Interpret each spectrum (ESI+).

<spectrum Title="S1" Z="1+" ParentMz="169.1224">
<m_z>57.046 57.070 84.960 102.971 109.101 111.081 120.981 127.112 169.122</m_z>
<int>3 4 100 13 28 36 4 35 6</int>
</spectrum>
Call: Ion C10H17O2+, likely [M+H]+ of C10H16O2; structure open. Much of the strong signal is not assigned to this ion. RT 310 s.

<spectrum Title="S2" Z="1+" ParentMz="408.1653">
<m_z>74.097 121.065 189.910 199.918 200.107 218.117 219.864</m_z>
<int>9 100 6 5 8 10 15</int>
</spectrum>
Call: Tentative composition C20H26NO8+. RT 291 s.
Fragment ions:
- m/z 74.097 C4H12N+
- m/z 121.065 C8H9O+
- m/z 200.107 C13H14NO+

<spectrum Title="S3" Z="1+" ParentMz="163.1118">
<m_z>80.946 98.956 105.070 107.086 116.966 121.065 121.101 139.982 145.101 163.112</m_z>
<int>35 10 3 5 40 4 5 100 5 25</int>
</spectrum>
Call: Tentative composition C11H15O+. Much of the strong signal is not assigned to this ion. RT 296 s.

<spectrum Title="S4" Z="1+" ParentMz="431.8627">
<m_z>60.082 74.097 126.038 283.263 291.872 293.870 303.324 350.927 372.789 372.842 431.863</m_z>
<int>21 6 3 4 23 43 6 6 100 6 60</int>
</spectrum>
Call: Likely inorganic or metal-containing ion. RT 316 s.

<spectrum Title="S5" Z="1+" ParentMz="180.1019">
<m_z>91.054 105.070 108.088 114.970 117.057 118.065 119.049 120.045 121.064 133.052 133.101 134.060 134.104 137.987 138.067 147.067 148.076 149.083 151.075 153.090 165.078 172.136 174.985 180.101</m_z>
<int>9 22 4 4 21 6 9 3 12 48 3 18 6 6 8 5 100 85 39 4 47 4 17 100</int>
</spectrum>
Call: [M+H-H2O]+ of C10H15NO3; best candidate, uncertain: 2-amino-1-(3,4-dimethoxyphenyl)ethanol, COc1ccc(C(O)CN)cc1OC. RT 317 s.
Fragment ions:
- m/z 91.054 C7H7+
- m/z 105.070 C8H9+
- m/z 117.057 C8H7N+•
- m/z 118.065 C8H8N+
- m/z 119.049 C8H7O+
- m/z 121.064 C8H9O+
- m/z 133.052 C8H7NO+•
- m/z 134.060 C8H8NO+
- m/z 148.076 C9H10NO+
- m/z 149.083 C9H11NO+•
- m/z 151.075 C9H11O2+
- m/z 165.078 C9H11NO2+•
- m/z 180.101 precursor
Candidates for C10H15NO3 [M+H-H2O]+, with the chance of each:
- 2-amino-1-(3,4-dimethoxyphenyl)ethanol, COc1ccc(C(O)CN)cc1OC (0.67)
- Desglymidodrine, COc1ccc(OC)c(C(O)CN)c1 (0.19)
- other (0.14)

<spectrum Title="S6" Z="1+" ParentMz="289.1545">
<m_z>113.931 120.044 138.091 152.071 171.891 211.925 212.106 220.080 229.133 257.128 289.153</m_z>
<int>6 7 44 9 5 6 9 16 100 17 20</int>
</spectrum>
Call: Ion C16H21N2O3+, likely [M+H]+ of C16H20N2O3; structure open. RT 297 s.
Fragment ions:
- m/z 120.044 C7H6NO+
- m/z 138.091 C8H12NO+
- m/z 152.071 C8H10NO2+
- m/z 229.133 C14H17N2O+
- m/z 289.153 precursor

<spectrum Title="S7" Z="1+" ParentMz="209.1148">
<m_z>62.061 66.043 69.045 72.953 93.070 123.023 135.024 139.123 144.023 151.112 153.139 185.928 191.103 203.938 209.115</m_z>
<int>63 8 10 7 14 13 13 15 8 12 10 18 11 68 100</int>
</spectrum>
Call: Tentative composition C10H18NaO3+. The call may need more than this one scan. RT 313 s.

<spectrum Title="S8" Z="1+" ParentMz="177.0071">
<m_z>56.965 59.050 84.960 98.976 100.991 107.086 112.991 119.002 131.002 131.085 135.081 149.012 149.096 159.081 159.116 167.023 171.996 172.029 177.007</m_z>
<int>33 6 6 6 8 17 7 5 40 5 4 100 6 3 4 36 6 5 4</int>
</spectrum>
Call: Reads as calcium adduct ion (CaC4H9O5+). RT 292 s.

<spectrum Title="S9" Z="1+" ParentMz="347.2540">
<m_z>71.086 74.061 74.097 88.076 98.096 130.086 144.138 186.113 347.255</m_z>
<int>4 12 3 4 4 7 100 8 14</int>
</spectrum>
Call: Tentative formulas, best first: C17H35N2O5+ (score 0.83, explains 72%). The first would be C17H34N2O5 as [M+H]+. Under C17H35N2O5+: assigned ions: 186.113 C9H16NO3+, 144.138 C8H18NO+, 130.086 C6H12NO2+, 88.076 C4H10NO+, 74.061 C3H8NO+. RT 280 s.

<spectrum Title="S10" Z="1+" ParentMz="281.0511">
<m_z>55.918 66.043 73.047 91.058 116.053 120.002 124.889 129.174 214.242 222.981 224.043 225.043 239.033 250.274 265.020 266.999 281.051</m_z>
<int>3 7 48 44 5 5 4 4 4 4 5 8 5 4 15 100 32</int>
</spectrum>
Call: Likely siloxane background ion. RT 273 s.

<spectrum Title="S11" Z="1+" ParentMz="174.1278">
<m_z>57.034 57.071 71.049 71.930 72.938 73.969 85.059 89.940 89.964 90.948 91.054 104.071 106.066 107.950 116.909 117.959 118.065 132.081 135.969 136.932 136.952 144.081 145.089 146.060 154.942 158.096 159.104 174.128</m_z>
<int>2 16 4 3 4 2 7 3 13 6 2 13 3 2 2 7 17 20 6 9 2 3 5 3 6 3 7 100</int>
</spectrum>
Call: [M+H]+ of C12H15N; best candidate, uncertain: 2,2,4-Trimethyl-1,2-dihydroquinoline, CC1=CC(C)(C)Nc2ccccc21. RT 292 s.

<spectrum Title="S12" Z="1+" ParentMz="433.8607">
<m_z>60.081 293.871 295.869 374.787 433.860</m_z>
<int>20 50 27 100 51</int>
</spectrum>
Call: Likely inorganic or metal-containing ion. RT 292 s.

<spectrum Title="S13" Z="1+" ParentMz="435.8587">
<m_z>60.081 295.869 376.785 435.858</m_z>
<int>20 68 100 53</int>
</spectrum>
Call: Likely inorganic or metal-containing ion. RT 280 s.

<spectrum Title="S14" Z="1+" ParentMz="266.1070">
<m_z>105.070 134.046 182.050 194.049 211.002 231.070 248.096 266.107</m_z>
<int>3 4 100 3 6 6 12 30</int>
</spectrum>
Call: Likely CSc1nc(NCC=C(C)CO)c2[nH]cnc2n1 (C11H15N5OS, [M+H]+). Likely class: Imidazopyrimidines. RT 321 s.
Fragment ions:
- m/z 182.050 C6H8N5S+
- m/z 231.070 C11H11N4S+
- m/z 248.096 C11H14N5S+
- m/z 266.107 precursor
Candidates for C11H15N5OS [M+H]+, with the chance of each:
- CSc1nc(NCC=C(C)CO)c2[nH]cnc2n1 (0.80)
- other (0.20)

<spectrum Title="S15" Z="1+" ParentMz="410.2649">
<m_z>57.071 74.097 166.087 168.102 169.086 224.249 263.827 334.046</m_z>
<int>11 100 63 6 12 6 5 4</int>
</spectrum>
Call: Tentative formulas, best first: C21H36N3O5+ (score 0.82, explains 70%). The first would be C21H35N3O5 as [M+H]+. Under C21H36N3O5+: fragments: 169.086 C9H13O3+, 168.102 C9H14NO2+, 166.087 C9H12NO2+, 74.097 C4H12N+, 57.071 C4H9+. RT 312 s.

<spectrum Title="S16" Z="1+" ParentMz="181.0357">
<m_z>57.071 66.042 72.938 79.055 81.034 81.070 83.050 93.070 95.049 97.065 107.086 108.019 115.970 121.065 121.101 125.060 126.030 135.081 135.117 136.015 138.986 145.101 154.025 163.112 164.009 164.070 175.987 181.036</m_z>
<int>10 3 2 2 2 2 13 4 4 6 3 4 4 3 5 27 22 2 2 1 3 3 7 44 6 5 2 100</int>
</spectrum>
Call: Tentative composition C6H5N4O3+. The call may need more than this one scan. RT 302 s.

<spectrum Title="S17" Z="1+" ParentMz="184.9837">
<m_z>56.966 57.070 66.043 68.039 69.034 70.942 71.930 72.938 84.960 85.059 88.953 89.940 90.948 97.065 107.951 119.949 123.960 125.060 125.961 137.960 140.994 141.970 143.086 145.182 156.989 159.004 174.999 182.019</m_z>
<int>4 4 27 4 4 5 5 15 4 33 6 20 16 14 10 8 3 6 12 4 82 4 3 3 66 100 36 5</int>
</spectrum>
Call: Losses from the precursor: CO to 156.989, CO2 to 140.994. RT 277 s.

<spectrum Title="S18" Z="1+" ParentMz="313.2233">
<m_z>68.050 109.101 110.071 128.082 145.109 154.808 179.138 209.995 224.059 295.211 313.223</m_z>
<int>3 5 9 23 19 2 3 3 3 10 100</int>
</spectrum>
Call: Tentative composition C15H29N4O3+. RT 295 s.
Fragment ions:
- m/z 68.050 C4H6N+
- m/z 109.101 C8H13+
- m/z 110.071 C5H8N3+
- m/z 128.082 C5H10N3O+
- m/z 145.109 C5H13N4O+
- m/z 313.223 precursor

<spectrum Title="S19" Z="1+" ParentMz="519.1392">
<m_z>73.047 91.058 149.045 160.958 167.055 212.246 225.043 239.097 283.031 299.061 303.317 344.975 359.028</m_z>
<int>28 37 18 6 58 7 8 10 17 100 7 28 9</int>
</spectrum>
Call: Likely siloxane background ion. RT 278 s.

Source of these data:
Species: Rivularia sp.
Mass spectrometer: Q Exactive HF
Study design: Method validation of native metabolomics, where chymotrypsin is infused post-column to detect protein-small molecule binding. Runs include a cyanobacterial crude extract, blanks, QC and standards or purified compounds tested for binding.
Run details: material: cyanobacterial biofilm crude extract
Dataset: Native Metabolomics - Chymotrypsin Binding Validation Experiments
